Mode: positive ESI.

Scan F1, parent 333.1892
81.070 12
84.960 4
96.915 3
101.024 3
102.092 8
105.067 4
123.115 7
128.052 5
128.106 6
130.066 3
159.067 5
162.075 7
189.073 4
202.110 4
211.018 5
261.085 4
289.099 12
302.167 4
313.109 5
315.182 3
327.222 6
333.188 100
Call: No confident formula. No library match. Observed at 11.1 min.

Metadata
Source: Homo sapiens
Instrument: 6540 Q-TOF LC/MS
This injection: treatment: IL-12/IL-18 cytokines; time: 16 h; material: MAIT cells (CD161+ TCR Va7.2+), intracellular extract
Study: Metabolomics Workbench ST001653 - GNPS Mucosal-Associated-Invariant-T (MAIT) cells stimulated with IL-12/IL-12, anti-CD3/CD28 or both for 16 hours
Tags: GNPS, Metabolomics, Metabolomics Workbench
